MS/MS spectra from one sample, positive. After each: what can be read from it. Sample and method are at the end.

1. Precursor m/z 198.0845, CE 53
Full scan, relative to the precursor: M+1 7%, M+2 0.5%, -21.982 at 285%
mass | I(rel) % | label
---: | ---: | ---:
182.061 | 23 | 
154.068 | 19 | 
115.087 | 32 | C5H11N2O+ (loss of CH2NNaO2)
74.097 | 15 | C4H12N+ (loss of C2HN2NaO3)
70.066 | 100 | C4H8N+ (loss of C2H5N2NaO3)
ID: Likely Citrulline, NC(=O)NCCCC(N)C(=O)O (C6H13N3O3, [M+Na]+). Class: Carboxylic acids and derivatives. Another ion of the same compound would help confirm this. It comes off at 765 s.

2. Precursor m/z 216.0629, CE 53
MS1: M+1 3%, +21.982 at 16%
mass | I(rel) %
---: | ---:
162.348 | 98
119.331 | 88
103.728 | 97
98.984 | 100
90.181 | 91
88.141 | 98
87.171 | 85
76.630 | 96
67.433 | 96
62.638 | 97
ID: Composition C5H15NO6P+; not identified further. This scan alone may not settle the call. Some main peaks are unassigned, so the spectrum may be mixed. It comes off at 778 s.

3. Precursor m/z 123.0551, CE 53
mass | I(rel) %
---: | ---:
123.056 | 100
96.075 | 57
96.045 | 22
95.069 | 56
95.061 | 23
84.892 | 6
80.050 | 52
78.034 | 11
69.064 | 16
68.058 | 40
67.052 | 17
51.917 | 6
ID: Composition C6H7N2O+; not identified further. The spectrum may be mixed. It comes off at 772 s.

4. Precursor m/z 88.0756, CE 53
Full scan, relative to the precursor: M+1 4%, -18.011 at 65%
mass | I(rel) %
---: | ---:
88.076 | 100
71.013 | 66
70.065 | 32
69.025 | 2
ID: Likely formula C4H9NO ([M+H]+, ion C4H10NO+). It comes off at 761 s.

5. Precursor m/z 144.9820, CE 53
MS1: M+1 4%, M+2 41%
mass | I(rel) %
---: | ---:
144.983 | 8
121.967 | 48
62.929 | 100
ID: Likely inorganic or metal-containing ion. It comes off at 761 s.

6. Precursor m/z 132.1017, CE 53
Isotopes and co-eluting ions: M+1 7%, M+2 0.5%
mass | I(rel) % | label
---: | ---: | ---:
90.055 | 9 | C3H8NO2+ (loss of C3H6)
86.097 | 100 | C5H12N+ (loss of CH2O2)
86.061 | 24 | C4H8NO+ (loss of C2H6O)
70.922 | 4 | 
69.070 | 15 | C5H9+ (loss of CH5NO2)
68.050 | 13 | C4H6N+ (loss of C2H8O2)
64.019 | 4 | 
ID: Tentatively Leucine, CC(C)CC(N)C(=O)O or a related isomer (C6H13NO2, [M+H]+). Class: Carboxylic acids and derivatives. It comes off at 771 s.
Possible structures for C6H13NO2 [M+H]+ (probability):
  Leucine, CC(C)CC(N)C(=O)O: 0.54
  none of these: 0.46

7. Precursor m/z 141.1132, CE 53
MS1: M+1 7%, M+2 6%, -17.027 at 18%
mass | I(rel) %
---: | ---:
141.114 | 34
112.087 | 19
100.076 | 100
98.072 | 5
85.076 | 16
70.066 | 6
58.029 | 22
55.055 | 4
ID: Composition C6H13N4+; not identified further. Some main peaks are unassigned, so the spectrum may be mixed. It comes off at 768 s.

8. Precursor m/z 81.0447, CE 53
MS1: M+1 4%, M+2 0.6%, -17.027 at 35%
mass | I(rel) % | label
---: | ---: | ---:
81.045 | 44 | C4H5N2+ precursor
72.802 | 5 | 
67.363 | 4 | 
59.256 | 4 | 
59.195 | 3 | 
54.034 | 100 | C3H4N+ (loss of HCN)
53.998 | 16 | 
ID: Likely formula C4H4N2 ([M+H]+, ion C4H5N2+). It comes off at 764 s.
Possible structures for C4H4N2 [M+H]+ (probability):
  Pyrimidine, c1cncnc1: 0.29
  Pyridazine, c1ccnnc1: 0.07
  Pyrazine, c1cnccn1: 0.07
  none of these: 0.57

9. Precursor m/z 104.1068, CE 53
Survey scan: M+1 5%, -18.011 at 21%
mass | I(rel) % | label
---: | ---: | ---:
104.107 | 100 | C5H14NO+ precursor
60.081 | 48 | C3H10N+ (loss of C2H4O)
59.073 | 3 | 
58.066 | 33 | C3H8N+ (loss of C2H6O)
ID: [M]+ of C5H14NO; best candidate, uncertain: Choline, C[N+](C)(C)CCO. Class: Organonitrogen compounds. It comes off at 771 s.
Possible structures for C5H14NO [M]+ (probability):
  Choline, C[N+](C)(C)CCO: 0.58
  none of these: 0.42

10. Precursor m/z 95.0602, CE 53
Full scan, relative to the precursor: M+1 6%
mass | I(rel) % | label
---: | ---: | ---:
54.034 | 100 | C3H4N+ (loss of C2H3N)
ID: Composition C5H7N2+; not identified further. It comes off at 771 s.

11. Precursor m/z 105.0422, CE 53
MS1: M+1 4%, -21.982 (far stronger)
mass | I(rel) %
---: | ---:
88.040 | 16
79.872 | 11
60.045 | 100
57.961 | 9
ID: Composition C4H6N2Na+; not identified further. Another ion of the same compound would help confirm this. Some main peaks are unassigned, so the spectrum may be mixed. It comes off at 775 s.

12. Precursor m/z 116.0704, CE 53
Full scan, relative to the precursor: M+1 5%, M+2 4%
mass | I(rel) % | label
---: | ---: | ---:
116.071 | 16 | C5H10NO2+ precursor
71.013 | 4 | 
70.065 | 100 | C4H8N+ (loss of CH2O2)
ID: Likely formula C5H9NO2 ([M+H]+, ion C5H10NO2+). Class: Carboxylic acids and derivatives. It comes off at 778 s.
Possible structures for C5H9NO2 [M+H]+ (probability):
  Proline, O=C(O)C1CCCN1: 0.41
  none of these: 0.59

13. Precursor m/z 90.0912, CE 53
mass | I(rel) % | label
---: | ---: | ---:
90.092 | 39 | C4H12NO+ precursor
72.081 | 100 | C4H10N+ (loss of H2O)
70.065 | 11 | 
57.058 | 4 | 
ID: [M+H]+ of C4H11NO; best candidate, uncertain: Dimethylethanolamine, CN(C)CCO. Class: Organonitrogen compounds. The spectrum may be mixed. It comes off at 765 s.
Possible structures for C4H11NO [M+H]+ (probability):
  Dimethylethanolamine, CN(C)CCO: 0.58
  none of these: 0.42

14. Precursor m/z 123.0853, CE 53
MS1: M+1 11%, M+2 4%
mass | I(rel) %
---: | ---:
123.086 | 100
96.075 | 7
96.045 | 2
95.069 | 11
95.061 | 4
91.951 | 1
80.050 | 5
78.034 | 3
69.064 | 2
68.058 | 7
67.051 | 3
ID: Mass differences fit HCN to 96.075. It comes off at 774 s.

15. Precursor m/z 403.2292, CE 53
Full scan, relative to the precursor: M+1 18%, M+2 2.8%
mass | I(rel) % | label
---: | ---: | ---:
403.231 | 57 | C16H31N6O6+ precursor
288.204 | 10 | C12H26N5O3+ (loss of C4H5NO3)
201.124 | 14 | C9H17N2O3+
175.120 | 17 | C6H15N4O2+
158.094 | 8 | C6H12N3O2+
156.103 | 7 | C8H14NO2+
116.071 | 10 | C5H10NO2+
96.081 | 8 | C6H10N+
88.040 | 9 | C3H6NO2+
86.097 | 65 | C5H12N+
72.081 | 7 | C4H10N+
70.065 | 100 | C4H8N+
69.070 | 41 | C5H9+
60.056 | 14 | 
ID: Tentatively Asp-Ile-Arg, CCC(C)C(NC(=O)C(N)CC(=O)O)C(=O)NC(CCCN=C(N)N)C(=O)O or a related isomer (C16H30N6O6, [M+H]+). Class: Polypeptides. It comes off at 778 s.
Possible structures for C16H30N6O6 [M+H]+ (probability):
  Asp-Ile-Arg, CCC(C)C(NC(=O)C(N)CC(=O)O)C(=O)NC(CCCN=C(N)N)C(=O)O: 0.54
  none of these: 0.46

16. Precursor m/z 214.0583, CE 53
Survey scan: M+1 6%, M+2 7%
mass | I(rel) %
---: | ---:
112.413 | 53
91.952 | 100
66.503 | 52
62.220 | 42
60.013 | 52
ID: Composition C6H13KN3O3+; not identified further. Another ion of the same compound would help confirm this. Some main peaks are unassigned, so the spectrum may be mixed. It comes off at 765 s.

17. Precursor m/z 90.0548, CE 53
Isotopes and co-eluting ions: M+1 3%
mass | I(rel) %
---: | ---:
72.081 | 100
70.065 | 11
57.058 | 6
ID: Ion formula probably C3H8NO2+. Some main peaks are unassigned, so the spectrum may be mixed. It comes off at 778 s.

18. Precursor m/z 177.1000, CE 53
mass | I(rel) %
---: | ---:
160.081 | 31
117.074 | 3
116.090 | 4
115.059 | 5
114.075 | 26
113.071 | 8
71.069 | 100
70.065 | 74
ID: Unassigned. The spectrum may be mixed. It comes off at 765 s.

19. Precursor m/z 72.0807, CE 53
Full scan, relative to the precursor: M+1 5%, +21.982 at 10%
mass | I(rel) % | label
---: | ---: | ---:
72.081 | 100 | C4H10N+ precursor
70.066 | 3 | 
57.058 | 37 | 
56.050 | 6 | C3H6N+ (loss of CH4)
55.055 | 62 | C4H7+ (loss of NH3)
51.577 | 2 | 
ID: Composition C4H10N+; not identified further. It comes off at 775 s.

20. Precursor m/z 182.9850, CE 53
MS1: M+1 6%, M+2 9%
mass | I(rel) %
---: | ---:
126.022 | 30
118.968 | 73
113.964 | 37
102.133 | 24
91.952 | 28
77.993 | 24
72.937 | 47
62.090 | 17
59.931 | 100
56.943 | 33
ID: Likely inorganic or metal-containing ion. It comes off at 778 s.

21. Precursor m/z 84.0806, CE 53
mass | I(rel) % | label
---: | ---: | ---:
84.081 | 100 | C5H10N+ precursor
56.080 | 17 | 
56.050 | 94 | C3H6N+ (loss of C2H4)
ID: Composition C5H10N+; not identified further. This scan alone may not settle the call. The spectrum may be mixed. It comes off at 762 s.
Possible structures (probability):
  Pentanenitrile, CCCCC#N as [M+H]+: 0.10
  piperidin-2-ol, OC1CCCCN1 as [M+H-H2O]+: 0.03
  piperidin-4-ol, OC1CCNCC1 as [M+H-H2O]+: 0.03
  Prolinol, OCC1CCCN1 as [M+H-H2O]+: 0.03
  Pentanamide, CCCCC(N)=O as [M+H-H2O]+: 0.03
  none of these: 0.78

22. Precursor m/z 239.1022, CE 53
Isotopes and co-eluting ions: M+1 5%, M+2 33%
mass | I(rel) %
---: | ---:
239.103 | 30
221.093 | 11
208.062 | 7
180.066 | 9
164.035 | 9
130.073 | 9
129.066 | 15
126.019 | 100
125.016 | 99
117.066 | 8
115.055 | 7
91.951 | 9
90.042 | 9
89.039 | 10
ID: Composition C13H17ClNO+; not identified further. What was isolated is the M+1 isotope of that ion. It comes off at 778 s.

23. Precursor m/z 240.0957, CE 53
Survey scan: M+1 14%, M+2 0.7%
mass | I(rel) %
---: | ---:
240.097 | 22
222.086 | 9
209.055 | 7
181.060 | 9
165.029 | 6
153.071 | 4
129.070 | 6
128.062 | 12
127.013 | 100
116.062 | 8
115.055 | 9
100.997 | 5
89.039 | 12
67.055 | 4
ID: Composition C13H17ClNO+; not identified further. What was isolated is the M+2 isotope of that ion. It comes off at 768 s.

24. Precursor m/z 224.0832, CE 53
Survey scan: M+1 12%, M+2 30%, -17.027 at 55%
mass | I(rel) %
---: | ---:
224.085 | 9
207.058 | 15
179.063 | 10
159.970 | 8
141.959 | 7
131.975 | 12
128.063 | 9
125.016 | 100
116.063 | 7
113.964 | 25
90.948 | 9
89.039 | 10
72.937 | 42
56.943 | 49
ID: Composition C12H15ClNO+; not identified further. Some main peaks are unassigned, so the spectrum may be mixed. It comes off at 762 s.

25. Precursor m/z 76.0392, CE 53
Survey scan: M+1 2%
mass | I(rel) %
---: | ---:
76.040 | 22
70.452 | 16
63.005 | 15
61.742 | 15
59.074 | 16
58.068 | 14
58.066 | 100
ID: Composition C2H6NO2+; not identified further. Some main peaks are unassigned, so the spectrum may be mixed. It comes off at 768 s.

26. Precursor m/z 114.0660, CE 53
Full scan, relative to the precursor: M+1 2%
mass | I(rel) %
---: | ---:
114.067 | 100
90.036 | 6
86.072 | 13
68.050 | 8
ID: Likely formula C4H7N3O ([M+H]+, ion C4H8N3O+). It comes off at 775 s.

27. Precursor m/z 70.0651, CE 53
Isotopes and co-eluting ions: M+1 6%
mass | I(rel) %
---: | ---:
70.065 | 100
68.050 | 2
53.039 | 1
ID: Composition C4H8N+; not identified further. It comes off at 765 s.

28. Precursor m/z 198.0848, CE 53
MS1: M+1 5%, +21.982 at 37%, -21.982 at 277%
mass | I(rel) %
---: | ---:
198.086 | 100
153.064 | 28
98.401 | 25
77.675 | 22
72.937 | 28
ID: Composition C6H13N3NaO3+; not identified further. This scan alone may not settle the call. It comes off at 759 s.

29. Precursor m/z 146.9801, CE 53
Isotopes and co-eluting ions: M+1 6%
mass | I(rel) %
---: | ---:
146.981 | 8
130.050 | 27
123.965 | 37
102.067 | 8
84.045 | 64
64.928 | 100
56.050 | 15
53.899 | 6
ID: No annotation. It comes off at 772 s.

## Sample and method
Species: Rattus norvegicus
Mass spectrometer: Thermo Q Exactive Orbitrap
Treatment: fluoxetine
Material: serum
Dose: 15 mg/kg/day
Health: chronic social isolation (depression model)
Time: 3 weeks treatment
This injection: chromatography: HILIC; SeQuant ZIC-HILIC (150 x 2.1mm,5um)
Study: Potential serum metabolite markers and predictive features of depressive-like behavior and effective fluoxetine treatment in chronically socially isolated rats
